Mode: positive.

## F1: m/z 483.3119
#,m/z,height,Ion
1,83.8992,71,
2,105.0681,134,
3,119.0867,145,C9H11+
4,135.1185,97,C10H15+
5,149.0950,173,C8H14NaO+
6,151.0760,99,C9H11O2+
7,161.1038,127,
8,163.1463,102,
9,165.0912,167,C10H13O2+
10,165.1131,78,C7H17O4+
11,166.0948,123,
12,173.1278,84,
13,175.1475,115,
14,191.1058,103,C10H16NaO2+
15,191.1340,81,
16,194.1109,74,C15H14+•
17,201.0520,78,C10H10NaO3+
18,209.1544,89,C13H21O2+
19,225.0883,75,C13H14NaO2+
20,249.1546,113,
21,251.2014,78,
22,317.2242,119,
23,333.2440,353,
24,355.2111,77,
25,418.8744,73,
26,430.3553,85,
27,481.3159,78,
28,483.3118,999,C28H44NaO5+ (precursor)
Ion formula probably C28H44NaO5+. This ion alone may not settle the call. Estimated probability 0.82. Retention time: 8.8 min.

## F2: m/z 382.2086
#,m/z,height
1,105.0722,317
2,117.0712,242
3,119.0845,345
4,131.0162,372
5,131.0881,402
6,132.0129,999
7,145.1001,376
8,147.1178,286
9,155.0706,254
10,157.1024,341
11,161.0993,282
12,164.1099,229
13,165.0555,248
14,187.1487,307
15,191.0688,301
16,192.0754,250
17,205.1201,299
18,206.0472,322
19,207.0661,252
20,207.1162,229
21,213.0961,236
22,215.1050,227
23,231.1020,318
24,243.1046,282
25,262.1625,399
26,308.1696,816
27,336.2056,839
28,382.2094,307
Low-mass fragments fit 157.1024 C12H13+, 147.1178 C11H15+, 117.0712 C9H9+. No confident formula. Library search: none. Retention time: 7.0 min.

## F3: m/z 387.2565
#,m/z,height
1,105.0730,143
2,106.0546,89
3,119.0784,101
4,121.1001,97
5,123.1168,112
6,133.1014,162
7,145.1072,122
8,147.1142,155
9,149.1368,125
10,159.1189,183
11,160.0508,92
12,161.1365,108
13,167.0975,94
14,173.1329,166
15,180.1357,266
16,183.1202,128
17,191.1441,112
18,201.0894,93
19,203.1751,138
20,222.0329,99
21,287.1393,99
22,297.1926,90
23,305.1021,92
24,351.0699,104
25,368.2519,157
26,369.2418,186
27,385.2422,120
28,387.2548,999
Composition C24H35O4+; not identified further. Retention time: 8.3 min.

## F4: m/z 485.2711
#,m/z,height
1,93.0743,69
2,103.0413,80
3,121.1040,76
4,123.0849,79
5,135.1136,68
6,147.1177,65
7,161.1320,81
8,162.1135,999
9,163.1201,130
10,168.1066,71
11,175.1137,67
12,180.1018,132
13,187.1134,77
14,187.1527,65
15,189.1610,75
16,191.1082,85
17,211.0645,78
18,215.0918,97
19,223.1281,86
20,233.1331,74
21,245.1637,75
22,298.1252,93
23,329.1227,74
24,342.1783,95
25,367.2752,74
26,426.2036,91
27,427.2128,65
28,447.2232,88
Low-mass fragments fit 147.1177 C11H15+. No confident formula. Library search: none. Retention time: 7.5 min.

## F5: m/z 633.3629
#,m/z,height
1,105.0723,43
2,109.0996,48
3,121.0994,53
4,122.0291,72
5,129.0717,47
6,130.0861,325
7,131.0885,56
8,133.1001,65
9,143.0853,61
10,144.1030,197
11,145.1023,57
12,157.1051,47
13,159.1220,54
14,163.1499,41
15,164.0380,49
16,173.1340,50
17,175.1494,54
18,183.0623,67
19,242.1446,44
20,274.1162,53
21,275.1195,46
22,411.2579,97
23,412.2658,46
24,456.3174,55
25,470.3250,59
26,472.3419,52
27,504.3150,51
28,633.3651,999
Precursor loses C5H7NO3 to 504.3150. Low-mass fragments fit 173.1340 C13H17+, 163.1499 C12H19+, 145.1023 C11H13+, 129.0717 C10H9+. No confident formula. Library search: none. Retention time: 8.1 min.

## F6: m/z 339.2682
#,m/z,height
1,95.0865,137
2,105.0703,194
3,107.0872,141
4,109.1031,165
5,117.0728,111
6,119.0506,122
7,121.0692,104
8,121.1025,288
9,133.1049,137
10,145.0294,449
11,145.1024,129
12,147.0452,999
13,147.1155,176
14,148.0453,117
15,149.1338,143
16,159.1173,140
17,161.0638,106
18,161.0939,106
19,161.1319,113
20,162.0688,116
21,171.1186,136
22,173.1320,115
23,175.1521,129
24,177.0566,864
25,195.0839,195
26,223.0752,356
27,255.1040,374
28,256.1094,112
Low-mass fragments fit 171.1186 C13H15+, 159.1173 C12H15+, 149.1338 C11H17+, 145.1024 C11H13+, 121.1025 C9H13+, 107.0872 C8H11+, 105.0703 C8H9+, 95.0865 C7H11+. No confident formula. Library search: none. Retention time: 7.8 min.

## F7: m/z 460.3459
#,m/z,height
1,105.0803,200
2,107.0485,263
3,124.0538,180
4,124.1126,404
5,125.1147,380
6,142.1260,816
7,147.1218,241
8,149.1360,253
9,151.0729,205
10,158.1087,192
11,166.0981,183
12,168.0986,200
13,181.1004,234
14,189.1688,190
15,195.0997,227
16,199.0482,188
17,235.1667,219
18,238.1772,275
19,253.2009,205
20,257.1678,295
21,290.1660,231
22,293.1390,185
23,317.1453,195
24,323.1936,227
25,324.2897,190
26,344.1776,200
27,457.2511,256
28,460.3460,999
Ion formula probably C28H46NO4+. A better scan would help confirm this. Much of the strong signal is not assigned to this ion. Retention time: 6.8 min.

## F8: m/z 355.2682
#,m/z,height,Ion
1,105.0720,460,
2,107.0869,999,C8H11+
3,109.1020,607,C8H13+
4,119.0862,635,C9H11+
5,121.1025,648,C9H13+
6,133.1038,729,
7,135.1172,950,C10H15+
8,145.1017,775,C11H13+
9,147.1179,794,C11H15+
10,149.1337,763,C11H17+
11,157.1030,386,C12H13+
12,159.1175,587,C12H15+
13,161.1332,578,C12H17+
14,169.1034,374,
15,171.1169,425,C13H15+
16,175.1481,665,C13H19+
17,187.1502,448,C14H19+
18,189.1644,580,C14H21+
19,201.1631,448,
20,203.0359,737,
21,211.1495,642,C16H19+
22,215.1810,963,C16H23+
23,221.1546,400,C14H21O2+
24,225.1676,599,
25,247.1721,630,C16H23O2+
26,261.1874,457,C17H25O2+ loss of C7H10
27,275.2036,374,C18H27O2+ loss of C6H8
28,337.2567,533,C24H33O+ loss of H2O
Ion C24H35O2+, likely [M+H-2H2O]+ of C24H38O4; structure open. Estimated probability 0.77. Retention time: 8.5 min.

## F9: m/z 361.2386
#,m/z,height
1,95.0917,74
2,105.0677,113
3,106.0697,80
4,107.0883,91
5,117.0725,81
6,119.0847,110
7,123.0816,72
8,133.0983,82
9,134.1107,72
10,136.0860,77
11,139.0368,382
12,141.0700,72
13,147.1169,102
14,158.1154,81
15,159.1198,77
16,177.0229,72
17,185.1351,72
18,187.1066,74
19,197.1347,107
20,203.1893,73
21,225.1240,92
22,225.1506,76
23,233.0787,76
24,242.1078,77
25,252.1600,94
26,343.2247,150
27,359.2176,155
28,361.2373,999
Low-mass fragments fit 123.0816 C8H11O+. No confident formula. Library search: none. Retention time: 7.9 min.

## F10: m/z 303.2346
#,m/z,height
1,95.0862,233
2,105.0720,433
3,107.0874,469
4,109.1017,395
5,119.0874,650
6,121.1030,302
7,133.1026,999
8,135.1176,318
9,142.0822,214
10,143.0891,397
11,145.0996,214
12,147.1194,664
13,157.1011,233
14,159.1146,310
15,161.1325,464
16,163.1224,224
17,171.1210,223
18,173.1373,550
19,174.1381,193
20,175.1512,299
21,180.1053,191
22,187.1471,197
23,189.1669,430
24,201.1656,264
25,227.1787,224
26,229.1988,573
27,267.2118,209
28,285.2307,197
Ion formula probably C20H31O2+. This ion alone may not settle the call. Much of the strong signal is not assigned to this ion. Retention time: 7.9 min.

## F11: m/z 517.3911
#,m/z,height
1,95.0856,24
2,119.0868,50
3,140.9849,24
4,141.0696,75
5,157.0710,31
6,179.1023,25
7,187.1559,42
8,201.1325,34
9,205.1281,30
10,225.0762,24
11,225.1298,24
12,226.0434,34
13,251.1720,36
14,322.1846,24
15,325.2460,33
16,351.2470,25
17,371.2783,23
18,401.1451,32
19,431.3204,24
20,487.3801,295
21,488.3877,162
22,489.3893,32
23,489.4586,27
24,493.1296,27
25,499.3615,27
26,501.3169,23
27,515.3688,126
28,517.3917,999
Precursor loses CH2O to 487.3801. Low-mass fragments fit 119.0868 C9H11+, 95.0856 C7H11+. No confident formula. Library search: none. Retention time: 8.2 min.

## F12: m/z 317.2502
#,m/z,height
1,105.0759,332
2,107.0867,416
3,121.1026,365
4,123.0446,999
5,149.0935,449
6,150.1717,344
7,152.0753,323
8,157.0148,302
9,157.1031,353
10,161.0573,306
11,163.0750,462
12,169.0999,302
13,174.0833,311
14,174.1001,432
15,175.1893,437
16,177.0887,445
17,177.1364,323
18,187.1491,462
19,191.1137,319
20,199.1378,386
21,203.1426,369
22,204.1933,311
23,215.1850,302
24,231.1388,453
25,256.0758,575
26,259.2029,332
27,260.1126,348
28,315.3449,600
Composition C21H33O2+; not identified further. Much of the strong signal is not assigned to this ion. Retention time: 7.4 min.

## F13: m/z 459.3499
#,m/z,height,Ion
1,95.0884,144,
2,108.0923,81,
3,119.0858,149,C9H11+
4,131.0822,82,
5,145.1015,254,C11H13+
6,147.1158,113,
7,149.0970,157,C10H13O+
8,159.1175,123,C12H15+
9,161.1347,88,
10,163.1487,93,C12H19+
11,165.0947,117,
12,175.1489,190,C13H19+
13,177.1654,999,C13H21+
14,178.1683,142,
15,187.1537,86,
16,189.1644,341,C14H21+
17,190.1676,144,
18,201.1672,128,
19,203.1831,89,
20,205.1592,126,C14H21O+
21,219.1744,100,C15H23O+
22,231.1342,83,
23,233.1529,84,
24,395.3362,222,
25,415.2745,93,
26,441.3448,106,
27,457.3387,135,
28,459.3467,88,C29H47O4+ (precursor)
Ion C29H47O4+, likely [M+H]+ of C29H46O4; structure open. Estimated probability 0.89. Retention time: 8.6 min.

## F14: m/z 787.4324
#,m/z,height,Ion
1,101.0654,60,
2,133.0964,65,
3,141.0584,95,
4,155.0714,164,C8H11O3+
5,156.1692,66,
6,162.1111,109,
7,173.0433,182,C5H10NaO5+
8,181.0103,59,C6H6NaO5+
9,187.1460,80,
10,280.1859,63,
11,282.2893,60,
12,299.1455,78,C22H19O+
13,329.0823,70,
14,331.0657,999,
15,332.0700,196,
16,340.2566,62,
17,352.2589,71,
18,357.2849,150,
19,373.2359,64,C21H34NaO4+
20,388.7179,62,
21,427.2020,70,
22,437.1967,66,C24H30NaO6+
23,440.3561,66,
24,458.1755,63,
25,515.0899,63,
26,620.3823,60,
27,767.4484,62,
28,787.4306,795,C41H64NaO13+ (precursor)
Ion formula probably C41H64NaO13+. Estimated probability 0.76. Retention time: 8.3 min.
Candidates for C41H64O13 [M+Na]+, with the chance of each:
- 23% Momordin Ic, CC1(C)CCC2(C(=O)O)CCC3(C)C(=CCC4C5(C)CCC(OC6OC(C(=O)O)C(O)C(OC7OCC(O)C(O)C7O)C6O)C(C)(C)C5CCC43C)C2C1
- 4% Narcissiflorine, CC1(C)CCC2(C(=O)O)CCC3(C)C(=CCC4C5(C)CCC(OC6OC(C(=O)O)C(OC7OC(CO)C(O)C7O)C(O)C6O)C(C)(C)C5CCC43C)C2C1
- 73% other

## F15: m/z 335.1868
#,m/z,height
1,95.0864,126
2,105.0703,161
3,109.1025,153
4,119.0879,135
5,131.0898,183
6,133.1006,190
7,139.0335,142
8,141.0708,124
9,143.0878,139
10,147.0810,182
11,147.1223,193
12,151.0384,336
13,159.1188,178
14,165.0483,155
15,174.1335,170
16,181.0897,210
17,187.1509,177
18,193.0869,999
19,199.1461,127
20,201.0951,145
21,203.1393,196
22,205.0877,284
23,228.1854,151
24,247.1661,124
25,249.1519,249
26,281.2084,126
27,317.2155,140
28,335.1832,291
Ion formula probably C19H27O5+. The call may need more than this one scan. Much of the strong signal is not assigned to this ion. Retention time: 7.3 min.

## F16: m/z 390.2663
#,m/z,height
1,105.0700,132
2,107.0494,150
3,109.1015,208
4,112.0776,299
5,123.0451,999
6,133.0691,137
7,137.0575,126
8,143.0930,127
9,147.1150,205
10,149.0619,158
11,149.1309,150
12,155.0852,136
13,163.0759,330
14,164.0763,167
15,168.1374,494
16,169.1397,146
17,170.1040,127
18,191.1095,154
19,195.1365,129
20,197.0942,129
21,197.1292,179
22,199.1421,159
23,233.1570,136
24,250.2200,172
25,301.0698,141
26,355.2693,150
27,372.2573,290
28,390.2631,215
Low-mass fragments fit 143.0930 C5H11N4O+, 109.1015 C8H13+, 105.0700 C8H9+. No confident formula. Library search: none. Retention time: 7.3 min.

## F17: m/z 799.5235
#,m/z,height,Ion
1,168.1065,53,
2,228.1376,55,
3,263.1419,53,C17H20NaO+
4,283.1688,37,
5,288.1612,41,
6,317.2180,37,
7,321.1691,41,
8,325.2524,39,
9,337.2340,55,
10,355.2693,57,
11,371.2599,47,
12,373.2683,70,
13,380.2360,48,
14,389.2796,41,
15,407.2627,39,
16,409.2698,39,
17,411.2531,999,
18,412.2587,260,
19,412.3250,44,
20,413.2705,128,
21,414.2716,63,
22,437.2002,134,C26H29O6+
23,438.2101,143,
24,448.2488,43,
25,453.2049,41,C28H30NaO4+
26,515.2940,40,
27,549.3185,39,
28,772.4247,40,
Ion formula probably C48H72NaO8+. A better scan would help confirm this. Estimated probability 0.69. Retention time: 8.1 min.

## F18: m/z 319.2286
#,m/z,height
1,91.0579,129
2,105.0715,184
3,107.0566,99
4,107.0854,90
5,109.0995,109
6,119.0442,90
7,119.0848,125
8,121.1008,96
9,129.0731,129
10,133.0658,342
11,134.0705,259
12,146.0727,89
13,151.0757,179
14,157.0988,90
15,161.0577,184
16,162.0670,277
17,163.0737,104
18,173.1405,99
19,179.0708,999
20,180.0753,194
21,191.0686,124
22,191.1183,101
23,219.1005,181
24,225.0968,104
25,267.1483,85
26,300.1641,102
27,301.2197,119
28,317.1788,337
Composition C20H31O3+; not identified further. Retention time: 7.7 min.

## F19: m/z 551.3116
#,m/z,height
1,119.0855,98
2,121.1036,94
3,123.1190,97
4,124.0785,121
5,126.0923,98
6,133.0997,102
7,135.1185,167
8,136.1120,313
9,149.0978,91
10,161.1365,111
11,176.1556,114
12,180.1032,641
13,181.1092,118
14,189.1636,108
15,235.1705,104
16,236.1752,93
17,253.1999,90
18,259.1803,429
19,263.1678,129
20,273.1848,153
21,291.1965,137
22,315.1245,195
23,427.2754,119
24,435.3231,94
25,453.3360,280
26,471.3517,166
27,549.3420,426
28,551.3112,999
Precursor loses SO3 to 471.3517. Low-mass fragments fit 149.0978 C10H13O+, 135.1185 C10H15+. No confident formula. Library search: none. Retention time: 8.4 min.

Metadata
Source: Homo sapiens
Acquired on: maXis
Study design: MS/MS data were collected from human stool samples in a time course study.
Material: stool
Method: maXis instrument, MS/MS
Dataset: Human Stool Study from Human Stool
